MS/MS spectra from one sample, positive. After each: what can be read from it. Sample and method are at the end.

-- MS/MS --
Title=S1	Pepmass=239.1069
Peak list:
165.070 <11> [C13H9+ loss of C3H6O2] 166.078 <12> [C13H10+•] 178.078 <8> 193.102 <100> [C15H13+ loss of CH2O2]
207.044 <6> 225.055 <63> 239.107 <63> [C16H15O2+ (precursor)]
-> Likely formula C16H14O2 ([M+H]+, ion C16H15O2+). (p = 0.82). Retention 16.3 min.
Possible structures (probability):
2-[4-[hydroxy(phenyl)methyl]phenyl]propanoic acid, CC(C(=O)O)c1ccc(C(O)c2ccccc2)cc1 as [M+H-H2O]+, p=6%
Cicloprofen, CC(C(=O)O)c1ccc2c(c1)Cc1ccccc1-2 as [M+H]+, p=5%
not listed, p=89%

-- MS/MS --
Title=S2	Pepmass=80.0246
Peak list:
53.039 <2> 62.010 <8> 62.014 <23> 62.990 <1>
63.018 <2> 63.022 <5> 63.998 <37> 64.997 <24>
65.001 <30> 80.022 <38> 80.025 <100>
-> Ion formula C2H7OS+; adduct and structure open. What was isolated is the M+1 isotope of that ion. Retention 16.4 min.

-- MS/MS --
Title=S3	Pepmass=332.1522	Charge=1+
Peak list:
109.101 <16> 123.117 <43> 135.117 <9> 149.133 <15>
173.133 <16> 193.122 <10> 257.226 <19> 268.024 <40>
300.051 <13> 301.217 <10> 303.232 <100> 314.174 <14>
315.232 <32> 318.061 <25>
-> Fragments with one fitting formula: 173.133 C13H17+, 149.133 C11H17+, 135.117 C10H15+, 123.117 C9H15+, 109.101 C8H13+. Retention 16.5 min.

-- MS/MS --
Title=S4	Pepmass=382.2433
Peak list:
59.049 <18> [C3H7O+] 69.070 <81> [C5H9+] 89.060 <11> [C4H9O2+] 103.039 <12> [C4H7O3+]
109.102 <11> [C8H13+] 115.076 <100> [C6H11O2+] 117.055 <18> [C5H9O3+] 133.086 <14> [C6H13O3+]
155.107 <49> [C9H15O2+] 173.118 <17> [C9H17O3+] 323.102 <8> 364.118 <8>
364.157 <20> 364.193 <12>
-> Likely formula C17H32O8 ([M+NH4]+, ion C17H36NO8+). This scan alone may not settle the call. (p = 0.81). Retention 16.6 min.

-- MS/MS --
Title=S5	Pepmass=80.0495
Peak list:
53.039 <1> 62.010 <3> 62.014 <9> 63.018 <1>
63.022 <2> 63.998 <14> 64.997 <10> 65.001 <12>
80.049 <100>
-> Tentative composition C5H6N+. Retention 16.6 min.

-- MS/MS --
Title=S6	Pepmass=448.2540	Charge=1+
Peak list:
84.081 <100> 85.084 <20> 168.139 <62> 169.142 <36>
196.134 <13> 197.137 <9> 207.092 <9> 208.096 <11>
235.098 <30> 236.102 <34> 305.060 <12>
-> [M+H]+ of C25H30N6O2; best candidate, uncertain: CCCCC(=O)NC1(C(=O)NCc2ccc(-c3ccccc3-c3nn[nH]n3)cc2)CCCC1. What was isolated is the M+1 isotope of that ion. (p = 0.68). Retention 16.6 min.

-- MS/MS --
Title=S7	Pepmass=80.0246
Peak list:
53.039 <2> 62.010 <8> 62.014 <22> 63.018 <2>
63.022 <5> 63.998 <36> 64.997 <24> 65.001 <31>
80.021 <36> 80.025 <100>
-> Ion formula C2H7OS+; adduct and structure open. What was isolated is the M+1 isotope of that ion. Retention 16.7 min.

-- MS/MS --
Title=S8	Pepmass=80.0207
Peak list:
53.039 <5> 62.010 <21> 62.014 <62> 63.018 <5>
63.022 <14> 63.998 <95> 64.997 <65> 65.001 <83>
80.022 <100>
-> Losses from the precursor: H2O to 62.010. Retention 16.8 min.

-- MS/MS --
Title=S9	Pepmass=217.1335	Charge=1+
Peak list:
119.086 <1> [C9H11+ loss of C4H6N2O] 143.086 <1> [C11H11+ loss of C2H6N2O] 155.070 <2> 157.101 <2> [C12H13+ loss of CH4N2O]
159.117 <1> [C12H15+ loss of CH2N2O] 161.096 <1> [C11H13O+ loss of C2H4N2] 171.117 <2> 173.133 <1>
175.076 <1> 175.112 <2> [C12H15O+ loss of CH2N2] 189.128 <1> 199.112 <1>
199.148 <2> 217.134 <100> [C13H17N2O+ (precursor)]
-> Tentative composition C13H17N2O+. (p = 0.78). Retention 16.9 min.

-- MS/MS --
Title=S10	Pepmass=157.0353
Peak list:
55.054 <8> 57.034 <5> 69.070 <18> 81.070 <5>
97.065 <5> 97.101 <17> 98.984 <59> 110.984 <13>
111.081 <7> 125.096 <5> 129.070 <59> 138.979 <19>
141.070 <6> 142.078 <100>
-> Tentative composition C4H13O2S2+. Another ion of the same compound would help confirm this. Retention 16.9 min.

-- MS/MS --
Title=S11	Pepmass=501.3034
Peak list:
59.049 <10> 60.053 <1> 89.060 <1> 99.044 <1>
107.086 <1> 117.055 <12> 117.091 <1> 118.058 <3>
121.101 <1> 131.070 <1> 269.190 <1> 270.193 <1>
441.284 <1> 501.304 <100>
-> Tentative formulas, best first: C24H46NaO9+ (78% of fragment height); C30H45O4S+ (78% of fragment height). The first would be C24H46O9 as [M+Na]+. Assuming C24H46NaO9+: assigned ions: 441.284 C22H42NaO7+, 269.190 C19H25O+, 131.070 C6H11O3+, 121.101 C9H13+, 117.091 C6H13O2+, 117.055 C5H9O3+, 107.086 C8H11+, 99.044 C5H7O2+, 89.060 C4H9O2+, 59.049 C3H7O+. Retention 17.0 min.

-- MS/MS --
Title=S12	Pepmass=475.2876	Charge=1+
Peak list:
331.209 <3> [C15H32NaO6+] 403.231 <17> [C18H36NaO8+ loss of C4H8O] 475.288 <100> [C22H44NaO9+ (precursor)]
-> Likely formula C22H44O9 ([M+Na]+, ion C22H44NaO9+). Another ion of the same compound would help confirm this. (p = 0.76). Retention 17.0 min.

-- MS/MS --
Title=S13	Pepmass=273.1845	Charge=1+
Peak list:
95.086 <11> [C7H11+] 97.065 <31> [C6H9O+] 121.101 <9> [C9H13+] 123.081 <31> [C8H11O+]
185.133 <9> [C14H17+ loss of C4H8O2] 197.133 <12> [C15H17+ loss of C3H8O2] 213.164 <10> [C16H21+ loss of C2H4O2] 215.143 <14> [C15H19O+ loss of C3H6O]
227.144 <12> [C16H19O+ loss of C2H6O] 227.180 <20> [C17H23+ loss of CH2O2] 241.123 <10> 255.141 <45>
255.175 <34> [C18H23O+ loss of H2O] 273.185 <100> [C18H25O2+ (precursor)]
-> Tentative composition C18H25O2+. (p = 0.86). Retention 17.0 min.

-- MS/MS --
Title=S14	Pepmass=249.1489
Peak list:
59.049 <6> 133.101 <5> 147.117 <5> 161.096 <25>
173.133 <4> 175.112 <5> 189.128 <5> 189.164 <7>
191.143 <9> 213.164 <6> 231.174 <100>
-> Likely formula C15H20O3 ([M+H]+, ion C15H21O3+). Some main peaks are unassigned, so the spectrum may be mixed. Retention 17.1 min.

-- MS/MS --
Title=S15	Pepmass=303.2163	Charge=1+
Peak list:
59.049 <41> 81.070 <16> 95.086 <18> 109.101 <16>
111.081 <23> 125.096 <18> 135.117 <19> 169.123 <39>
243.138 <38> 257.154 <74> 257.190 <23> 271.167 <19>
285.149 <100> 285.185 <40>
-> Tentative composition C16H31O5+. This spectrum alone may not be enough to confirm it. Retention 17.1 min.

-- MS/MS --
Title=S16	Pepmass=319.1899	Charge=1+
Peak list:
81.070 <62> [C6H9+] 93.070 <65> [C7H9+] 95.086 <78> [C7H11+] 107.086 <58> [C8H11+]
109.102 <45> [C8H13+] 121.065 <60> [C8H9O+] 121.102 <51> [C9H13+] 123.081 <56> [C8H11O+]
135.117 <44> [C10H15+] 167.071 <92> [C9H11O3+] 289.143 <46> [C17H21O4+ loss of C2H6] 303.141 <100>
303.159 <76> [C18H23O4+ loss of CH4] 303.194 <71>
-> Tentative composition C19H27O4+. (p = 0.59). Retention 17.1 min.

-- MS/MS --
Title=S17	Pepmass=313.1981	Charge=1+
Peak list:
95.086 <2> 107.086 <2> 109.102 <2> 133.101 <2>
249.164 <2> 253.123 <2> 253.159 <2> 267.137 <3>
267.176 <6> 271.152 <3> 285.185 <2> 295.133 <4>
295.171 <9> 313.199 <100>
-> Losses from the precursor: C3H6 to 271.152. Fragments with one fitting formula: 133.101 C10H13+, 109.102 C8H13+, 107.086 C8H11+, 95.086 C7H11+. Retention 17.1 min.

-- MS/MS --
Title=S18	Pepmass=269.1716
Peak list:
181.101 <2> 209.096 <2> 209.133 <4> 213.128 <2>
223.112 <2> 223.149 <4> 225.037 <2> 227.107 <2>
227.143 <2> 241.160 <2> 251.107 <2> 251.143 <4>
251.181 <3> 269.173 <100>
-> Unknown. Retention 17.1 min.

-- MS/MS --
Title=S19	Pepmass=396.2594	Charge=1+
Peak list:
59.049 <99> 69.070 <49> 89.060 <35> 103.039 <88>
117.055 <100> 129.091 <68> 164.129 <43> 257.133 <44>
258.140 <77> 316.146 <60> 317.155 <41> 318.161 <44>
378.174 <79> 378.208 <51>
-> Tentative formulas, best first: C18H38NO8+ (56% of fragment height). Fragments with one fitting formula: 164.129 C7H18NO3+, 129.091 C7H13O2+, 117.055 C5H9O3+, 103.039 C4H7O3+, 89.060 C4H9O2+, 69.070 C5H9+, 59.049 C3H7O+. Retention 17.2 min.

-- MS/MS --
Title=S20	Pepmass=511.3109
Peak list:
59.049 <100> [C3H7O+] 79.021 <5> 81.070 <4> 83.086 <3>
85.065 <4> [C5H9O+] 89.060 <5> [C4H9O2+] 95.086 <4> 103.076 <17> [C5H11O2+]
117.091 <8> [C6H13O2+] 131.071 <75> [C6H11O3+] 139.112 <4> [C9H15O+] 199.112 <3>
251.066 <4> 511.305 <6>
-> Likely formula C24H46O11 ([M+H]+, ion C24H47O11+). (p = 0.73). Retention 17.2 min.

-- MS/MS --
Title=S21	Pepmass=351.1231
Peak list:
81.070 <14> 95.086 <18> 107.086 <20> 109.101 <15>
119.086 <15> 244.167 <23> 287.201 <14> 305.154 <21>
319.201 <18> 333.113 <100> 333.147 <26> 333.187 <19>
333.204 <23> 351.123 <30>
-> Tentative formulas, best first: C21H19O5+ (52% of fragment height). Assuming C21H19O5+: assigned ions: 333.113 C21H17O4+, 119.086 C9H11+, 107.086 C8H11+, 95.086 C7H11+, 81.070 C6H9+. Losses from the precursor: H2O to 333.113. Retention 17.2 min.

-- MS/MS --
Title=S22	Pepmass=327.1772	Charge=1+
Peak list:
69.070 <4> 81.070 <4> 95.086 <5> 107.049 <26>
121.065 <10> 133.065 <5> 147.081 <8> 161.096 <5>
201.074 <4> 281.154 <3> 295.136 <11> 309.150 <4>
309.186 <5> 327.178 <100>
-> Fragments with one fitting formula: 121.065 C8H9O+, 107.049 C7H7O+, 95.086 C7H11+, 81.070 C6H9+, 69.070 C5H9+. Retention 17.3 min.

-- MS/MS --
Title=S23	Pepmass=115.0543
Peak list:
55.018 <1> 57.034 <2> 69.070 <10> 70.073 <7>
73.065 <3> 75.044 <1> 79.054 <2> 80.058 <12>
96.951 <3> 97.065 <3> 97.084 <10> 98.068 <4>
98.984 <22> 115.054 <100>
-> Tentative composition C9H7+. Possibly formed in the source. Retention 17.3 min.

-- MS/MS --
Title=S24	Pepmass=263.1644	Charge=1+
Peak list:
95.086 <11> [C7H11+] 109.101 <9> [C8H13+] 175.149 <10> [C13H19+ loss of C3H4O3] 185.133 <9> [C14H17+ loss of C2H6O3]
199.148 <10> [C15H19+ loss of CH2O2 + H2O] 203.143 <20> [C14H19O+ loss of C2H4O2] 217.159 <26> [C15H21O+ loss of CH2O2] 219.081 <11>
231.138 <10> [C15H19O2+ loss of CH4O] 245.048 <42> 245.118 <10> 245.154 <31> [C16H21O2+ loss of H2O]
249.149 <11> [C15H21O3+ loss of CH2] 263.164 <100> [C16H23O3+ (precursor)]
-> Ion formula C16H23O3+; adduct and structure open. (p = 1.00). Retention 17.3 min.

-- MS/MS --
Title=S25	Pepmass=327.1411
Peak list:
98.984 <100> 174.993 <10> 271.079 <6> [C10H16NaO7+ loss of C4H8] 309.150 <4>
309.186 <5> 327.142 <50> [C14H24NaO7+ (precursor)]
-> Likely formula C14H24O7 ([M+Na]+, ion C14H24NaO7+). Another ion of the same compound would help confirm this. (p = 0.81). Retention 17.4 min.

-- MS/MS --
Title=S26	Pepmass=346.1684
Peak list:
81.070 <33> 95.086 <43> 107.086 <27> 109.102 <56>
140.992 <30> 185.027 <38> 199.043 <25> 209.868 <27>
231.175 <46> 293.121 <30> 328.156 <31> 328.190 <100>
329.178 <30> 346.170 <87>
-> Fragments with one fitting formula: 109.102 C8H13+, 107.086 C8H11+, 95.086 C7H11+, 81.070 C6H9+. Retention 17.4 min.

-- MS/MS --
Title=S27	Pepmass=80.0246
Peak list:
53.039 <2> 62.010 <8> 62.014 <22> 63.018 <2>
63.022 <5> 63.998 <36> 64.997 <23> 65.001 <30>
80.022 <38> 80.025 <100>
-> Ion formula C2H7OS+; adduct and structure open. What was isolated is the M+1 isotope of that ion. Retention 17.4 min.

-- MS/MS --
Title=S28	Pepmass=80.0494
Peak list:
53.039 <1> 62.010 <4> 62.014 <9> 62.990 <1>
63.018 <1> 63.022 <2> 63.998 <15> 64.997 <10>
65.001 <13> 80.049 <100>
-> Tentative composition C5H6N+. Retention 17.5 min.

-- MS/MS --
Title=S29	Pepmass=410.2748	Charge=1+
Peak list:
57.034 <55> [C3H5O+] 59.049 <60> [C3H7O+] 81.070 <14> [C6H9+] 89.060 <24> [C4H9O2+]
97.101 <21> [C7H13+] 99.081 <20> [C6H11O+] 117.055 <100> [C5H9O3+] 125.096 <76> [C8H13O+]
143.107 <77> [C8H15O2+] 167.143 <14> [C11H19O+] 351.197 <38> 392.153 <17>
392.189 <23> 392.226 <15>
-> Likely formula C19H36O8 ([M+NH4]+, ion C19H40NO8+). (p = 0.75). Retention 17.6 min.

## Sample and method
Mass spectrometer: Q Exactive HF
Study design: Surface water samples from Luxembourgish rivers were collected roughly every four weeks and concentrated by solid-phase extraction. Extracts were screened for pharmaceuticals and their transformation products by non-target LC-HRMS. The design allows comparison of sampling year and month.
Sample: material: river surface water; extract: solid-phase extraction (HLB disk), acetonitrile/water 10:90; method: LC-HRMS Q Exactive HF, positive mode; setting: river, Luxembourg monitoring
Project: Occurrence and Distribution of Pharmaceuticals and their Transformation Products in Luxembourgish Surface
